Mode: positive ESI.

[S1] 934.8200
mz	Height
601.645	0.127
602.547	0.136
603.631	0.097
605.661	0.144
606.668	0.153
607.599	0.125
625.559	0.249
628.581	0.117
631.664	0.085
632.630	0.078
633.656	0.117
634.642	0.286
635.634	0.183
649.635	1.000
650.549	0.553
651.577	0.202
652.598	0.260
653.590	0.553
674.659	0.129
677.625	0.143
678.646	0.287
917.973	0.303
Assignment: Best ion formula, uncertain: C61H108NO5+. Another ion of the same compound would help confirm this. (p = 0.75). RT 69.9 min.
Fragment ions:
602.547 = C39H72NO3+
607.599 = C40H79O3+
628.581 = C45H74N+
632.630 = C42H82NO2+
635.634 = C45H81N+•
650.549 = C43H72NO3+
652.598 = C44H78NO2+
674.659 = C48H84N+

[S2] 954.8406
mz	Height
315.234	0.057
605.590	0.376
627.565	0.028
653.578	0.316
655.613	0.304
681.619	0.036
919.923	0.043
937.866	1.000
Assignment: Best ion formula, uncertain: C61H112NO6+. A better scan would help confirm this. Some main peaks are unassigned, so the spectrum may be mixed. RT 69.8 min.

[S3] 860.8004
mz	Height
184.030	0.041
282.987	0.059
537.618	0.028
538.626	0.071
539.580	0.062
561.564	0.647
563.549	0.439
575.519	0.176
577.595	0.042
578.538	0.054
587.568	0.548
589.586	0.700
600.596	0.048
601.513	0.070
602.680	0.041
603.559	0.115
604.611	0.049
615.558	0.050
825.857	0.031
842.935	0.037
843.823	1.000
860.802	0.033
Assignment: Best ion formula, uncertain: C55H106NO5+. A better scan would help confirm this. RT 69.8 min.

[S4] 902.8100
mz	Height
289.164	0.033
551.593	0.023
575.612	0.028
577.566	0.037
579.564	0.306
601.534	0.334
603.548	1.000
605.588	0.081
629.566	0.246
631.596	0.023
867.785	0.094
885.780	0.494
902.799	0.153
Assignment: Ion formula C57H108NO6+; adduct and structure open. A better scan would help confirm this. RT 70.0 min.

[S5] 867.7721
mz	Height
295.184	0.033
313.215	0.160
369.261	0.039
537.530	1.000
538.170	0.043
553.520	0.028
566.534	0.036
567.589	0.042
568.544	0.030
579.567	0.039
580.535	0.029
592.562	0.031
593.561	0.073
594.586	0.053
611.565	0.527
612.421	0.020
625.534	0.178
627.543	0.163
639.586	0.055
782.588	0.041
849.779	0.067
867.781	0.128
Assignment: Best ion formula, uncertain: C57H103O5+. A better scan would help confirm this. Some main peaks are unassigned, so the spectrum may be mixed. RT 69.8 min.

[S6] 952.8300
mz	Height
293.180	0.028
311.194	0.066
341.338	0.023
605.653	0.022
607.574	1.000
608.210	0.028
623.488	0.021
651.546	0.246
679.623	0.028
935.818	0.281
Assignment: Best ion formula, uncertain: C61H110NO6+. A better scan would help confirm this. RT 70.0 min.

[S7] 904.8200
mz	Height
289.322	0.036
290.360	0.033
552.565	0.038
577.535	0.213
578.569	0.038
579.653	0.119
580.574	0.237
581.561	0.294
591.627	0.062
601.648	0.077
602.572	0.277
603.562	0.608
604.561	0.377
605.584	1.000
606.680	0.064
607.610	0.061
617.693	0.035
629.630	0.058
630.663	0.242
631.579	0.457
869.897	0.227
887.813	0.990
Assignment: Best ion formula, uncertain: C57H108NO6+. What was isolated is the M+2 isotope of that ion. RT 69.8 min.

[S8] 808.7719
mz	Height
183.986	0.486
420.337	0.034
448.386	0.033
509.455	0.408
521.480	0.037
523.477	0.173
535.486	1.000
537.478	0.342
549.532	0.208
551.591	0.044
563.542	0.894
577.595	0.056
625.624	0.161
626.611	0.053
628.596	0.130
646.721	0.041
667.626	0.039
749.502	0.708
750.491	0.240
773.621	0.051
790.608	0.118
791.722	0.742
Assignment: Ion C51H102NO5+, likely [M+NH4]+ of C51H98O5; structure open. Some main peaks are unassigned, so the spectrum may be mixed. RT 69.9 min.

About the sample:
Species: Homo sapiens
Acquired on: LTQ Orbitrap Velos
Preparation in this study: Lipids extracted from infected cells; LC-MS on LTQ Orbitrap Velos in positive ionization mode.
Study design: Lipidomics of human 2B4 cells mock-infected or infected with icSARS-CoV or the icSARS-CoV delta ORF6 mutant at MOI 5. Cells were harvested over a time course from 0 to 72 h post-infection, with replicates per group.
Treatment: icSARS-CoV delta ORF6 mutant infection
Method: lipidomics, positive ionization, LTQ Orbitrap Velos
Dose: MOI 5
Strain: 2B4
Time: 60 h post-infection
Material: cells
Study: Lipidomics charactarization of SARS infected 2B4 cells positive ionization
